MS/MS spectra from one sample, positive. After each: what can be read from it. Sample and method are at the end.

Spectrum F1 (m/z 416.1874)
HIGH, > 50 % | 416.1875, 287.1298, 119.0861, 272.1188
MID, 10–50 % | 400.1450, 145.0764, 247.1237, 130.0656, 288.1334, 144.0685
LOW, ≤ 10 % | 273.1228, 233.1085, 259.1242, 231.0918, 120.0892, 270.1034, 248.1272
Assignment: Fragments with one fitting formula: 145.0764 C9H9N2+, 130.0656 C9H8N+, 119.0861 C9H11+. It comes off at 9.8 min.

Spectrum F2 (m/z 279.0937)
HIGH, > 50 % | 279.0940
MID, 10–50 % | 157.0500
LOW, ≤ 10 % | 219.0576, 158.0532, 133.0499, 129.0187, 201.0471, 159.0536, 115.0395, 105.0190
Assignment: Tentative composition C18H16OP+. It comes off at 9.9 min.

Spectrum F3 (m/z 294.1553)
HIGH, > 50 % | 157.0500
MID, 10–50 % | 219.0578, 193.1232, 57.0709 [C4H9+], 235.0520, 165.0549 [C9H9O3+ (C3H15NO4 lost)]
LOW, ≤ 10 % | 221.1177, 183.0654 [C9H11O4+ (C3H13NO3 lost)], 237.0154, 83.0864 [C6H11+], 101.0240 [C4H5O3+ (C8H19NO4 lost)], 158.0533, 85.0293 [C4H5O2+], 179.1069 [C11H15O2+ (CH9NO5 lost)], 133.1018 [C10H13+ (C2H11NO7 lost)], 201.0464, 249.1857, 133.0505
Assignment: Tentative composition C12H24NO7+. Confidence 0.73. It comes off at 9.7 min.
Candidates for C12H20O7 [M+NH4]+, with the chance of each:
Triethyl citrate, CCOC(=O)CC(O)(CC(=O)OCC)C(=O)OCC (0.43)
something else (0.57)

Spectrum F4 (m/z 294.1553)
HIGH, > 50 % | 157.0500, 57.0710 [C4H9+]
MID, 10–50 % | 193.1231, 277.1804, 221.1180
LOW, ≤ 10 % | 137.0605 [C8H9O2+ (C4H15NO5 lost)], 239.1283, 158.0531, 149.0964, 229.1592, 275.1643
Assignment: [M+NH4]+ of C12H20O7; best candidate, uncertain: Triethyl citrate, CCOC(=O)CC(O)(CC(=O)OCC)C(=O)OCC. Confidence 0.64. It comes off at 9.3 min.
Candidates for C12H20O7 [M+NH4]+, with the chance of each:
Triethyl citrate, CCOC(=O)CC(O)(CC(=O)OCC)C(=O)OCC (0.64)
something else (0.36)

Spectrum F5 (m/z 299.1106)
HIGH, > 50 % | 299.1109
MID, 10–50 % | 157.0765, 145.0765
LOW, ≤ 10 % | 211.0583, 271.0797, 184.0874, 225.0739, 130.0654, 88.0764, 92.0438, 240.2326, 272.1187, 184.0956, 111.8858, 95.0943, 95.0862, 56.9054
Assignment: Tentative composition C12H20NaO7+. It comes off at 9.2 min.

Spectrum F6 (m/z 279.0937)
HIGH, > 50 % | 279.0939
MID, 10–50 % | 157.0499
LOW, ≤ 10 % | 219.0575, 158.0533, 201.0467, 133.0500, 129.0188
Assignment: Tentative composition C18H16OP+. It comes off at 9.5 min.

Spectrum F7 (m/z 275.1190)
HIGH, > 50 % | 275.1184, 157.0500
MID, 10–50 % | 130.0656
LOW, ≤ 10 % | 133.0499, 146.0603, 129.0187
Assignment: Fragments with one fitting formula: 130.0656 C9H8N+. It comes off at 8.8 min.

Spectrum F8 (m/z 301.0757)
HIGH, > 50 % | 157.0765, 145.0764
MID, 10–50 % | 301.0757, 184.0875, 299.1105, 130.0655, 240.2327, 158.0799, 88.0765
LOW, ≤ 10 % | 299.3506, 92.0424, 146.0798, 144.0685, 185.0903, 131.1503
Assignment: Tentative composition C18H15NaOP+. This ion alone may not settle the call. It comes off at 9.2 min.

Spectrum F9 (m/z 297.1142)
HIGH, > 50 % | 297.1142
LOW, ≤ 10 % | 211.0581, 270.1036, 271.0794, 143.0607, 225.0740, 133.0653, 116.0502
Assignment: Mass differences fit HCN to 270.1036. Fragments with one fitting formula: 143.0607 C9H7N2+, 116.0502 C8H6N+. It comes off at 8.9 min.

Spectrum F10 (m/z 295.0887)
HIGH, > 50 % | 295.0889 [C18H16O2P+ (precursor)], 219.0576 [C12H12O2P+ (C6H4 lost)]
MID, 10–50 % | 235.0524
LOW, ≤ 10 % | 201.0470, 220.0609, 236.0558, 157.0499
Assignment: [M+H]+ of C18H15O2P, probably O=P(Oc1ccccc1)(c1ccccc1)c1ccccc1. Likely class: Benzene and substituted derivatives. Confidence 0.74. It comes off at 9.6 min.
Candidates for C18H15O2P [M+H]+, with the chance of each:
O=P(Oc1ccccc1)(c1ccccc1)c1ccccc1 (0.74)
something else (0.26)

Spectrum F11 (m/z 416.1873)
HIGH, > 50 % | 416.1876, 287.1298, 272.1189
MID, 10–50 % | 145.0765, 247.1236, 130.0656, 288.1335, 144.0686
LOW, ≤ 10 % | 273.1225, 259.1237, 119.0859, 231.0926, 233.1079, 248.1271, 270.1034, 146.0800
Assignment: Fragments with one fitting formula: 145.0765 C9H9N2+, 130.0656 C9H8N+, 119.0859 C9H11+. It comes off at 9.5 min.

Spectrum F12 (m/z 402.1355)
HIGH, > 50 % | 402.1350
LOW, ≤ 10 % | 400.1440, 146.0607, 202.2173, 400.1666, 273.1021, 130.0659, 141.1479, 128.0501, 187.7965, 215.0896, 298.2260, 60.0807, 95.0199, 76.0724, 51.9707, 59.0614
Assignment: Fragments with one fitting formula: 130.0659 C9H8N+, 128.0501 C9H6N+, 60.0807 C3H10N+. It comes off at 9.5 min.

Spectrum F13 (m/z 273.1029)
HIGH, > 50 % | 273.1028 [C18H13N2O+ (precursor)]
LOW, ≤ 10 % | 255.0918 [C18H11N2+ (H2O lost)], 205.0438
Assignment: C18H13N2O+; most likely C18H12N2O as [M+H]+. No structure assigned. A better scan would help confirm this. Confidence 0.91. It comes off at 9.1 min.
Candidates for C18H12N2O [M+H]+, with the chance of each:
C#Cc1ccccc1NC(=O)c1ccc2ccccc2n1 (in silico) (0.12)
something else (0.88)

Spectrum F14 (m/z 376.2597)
HIGH, > 50 % | 376.2600 [C21H34N3O3+ (precursor)]
MID, 10–50 % | 302.1868 [C17H24N3O2+ (C4H10O lost)]
LOW, ≤ 10 % | 293.1865 [C16H25N2O3+ (C5H9N lost)], 292.2023 [C16H26N3O2+ (C5H8O lost)], 209.1291 [C11H17N2O2+ (C10H17NO lost)], 358.2495 [C21H32N3O2+ (H2O lost)], 303.1903, 57.0709 [C4H9+], 294.1904, 275.1760 [C16H23N2O2+ (C5H11NO lost)]
Assignment: [M+H]+ of C21H33N3O3, probably CC(C)(C)C(=O)Nc1cc(NC(=O)C(C)(C)C)cc(NC(=O)C(C)(C)C)c1. Likely class: Benzene and substituted derivatives. Confidence 0.76. It comes off at 9.6 min.
Candidates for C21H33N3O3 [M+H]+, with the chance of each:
CC(C)(C)C(=O)Nc1cc(NC(=O)C(C)(C)C)cc(NC(=O)C(C)(C)C)c1 (0.76)
something else (0.24)

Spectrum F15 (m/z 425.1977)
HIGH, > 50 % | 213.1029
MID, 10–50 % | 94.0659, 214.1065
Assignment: Possibly a dimer of the ion at 213.1029. Fragments with one fitting formula: 94.0659 C6H8N+. It comes off at 9.2 min.

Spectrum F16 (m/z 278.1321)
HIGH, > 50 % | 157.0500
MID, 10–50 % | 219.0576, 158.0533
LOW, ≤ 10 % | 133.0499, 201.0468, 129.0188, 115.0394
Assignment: [M+H]+ of C12H20O7, probably Triethyl citrate, CCOC(=O)CC(O)(CC(=O)OCC)C(=O)OCC. What was isolated is the M+1 isotope of that ion. Confidence 0.81. It comes off at 9.3 min.

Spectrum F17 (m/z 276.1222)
HIGH, > 50 % | 157.0500, 276.1219 [C13H19NNaO4+ (precursor)]
MID, 10–50 % | 130.0656 [C9H8N+ (C4H11NaO4 lost)]
LOW, ≤ 10 % | 146.0604 [C9H8NO+ (C4H11NaO3 lost)], 133.0499 [C5H9O4+ (C8H10NNa lost)], 158.0532, 129.0187 [C5H5O4+ (C8H14NNa lost)], 131.0688
Assignment: Tentative composition C13H19NNaO4+. Confidence 0.63. It comes off at 8.8 min.

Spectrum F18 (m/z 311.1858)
HIGH, > 50 % | 209.1179 [C12H17O3+ (C5H10O2 lost)], 237.1127 [C13H17O4+ (C4H10O lost)]
MID, 10–50 % | 210.1215
LOW, ≤ 10 % | 57.0709 [C4H9+], 238.1160, 253.0183, 255.1230 [C13H19O5+ (C4H8 lost)], 181.0499 [C9H9O4+ (C8H18O lost)], 153.0549 [C8H9O3+ (C9H18O2 lost)]
Assignment: C17H27O5+; most likely C17H26O5 as [M+H]+. No structure assigned. Confidence 0.82. It comes off at 9.4 min.

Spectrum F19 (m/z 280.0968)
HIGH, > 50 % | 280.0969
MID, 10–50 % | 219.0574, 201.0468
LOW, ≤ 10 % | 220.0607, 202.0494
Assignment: Tentative composition C18H16OP+. What was isolated is the M+1 isotope of that ion. It comes off at 8.9 min.

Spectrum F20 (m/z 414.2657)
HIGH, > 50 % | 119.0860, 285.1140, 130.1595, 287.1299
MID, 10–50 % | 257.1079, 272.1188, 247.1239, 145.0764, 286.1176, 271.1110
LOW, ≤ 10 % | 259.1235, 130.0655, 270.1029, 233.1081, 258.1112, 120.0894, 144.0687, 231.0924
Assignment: Fragments with one fitting formula: 145.0764 C9H9N2+, 130.1595 C8H20N+, 130.0655 C9H8N+, 119.0860 C9H11+. It comes off at 9.7 min.

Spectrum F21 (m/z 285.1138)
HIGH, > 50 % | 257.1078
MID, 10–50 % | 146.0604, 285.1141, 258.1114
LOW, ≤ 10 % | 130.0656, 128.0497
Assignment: Tentative composition C18H13N4+. It comes off at 9.7 min.

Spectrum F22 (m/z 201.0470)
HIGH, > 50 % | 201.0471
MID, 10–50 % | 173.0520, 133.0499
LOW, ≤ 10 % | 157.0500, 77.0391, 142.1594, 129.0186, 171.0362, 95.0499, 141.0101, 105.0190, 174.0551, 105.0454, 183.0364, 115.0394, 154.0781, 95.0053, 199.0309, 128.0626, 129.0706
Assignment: Tentative composition C12H10OP+. A better scan would help confirm this. It comes off at 9.0 min.

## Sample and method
Sample origin: Homo sapiens
MS platform: Q Exactive
This injection: time: 24 h; material: cultured cells
Dataset: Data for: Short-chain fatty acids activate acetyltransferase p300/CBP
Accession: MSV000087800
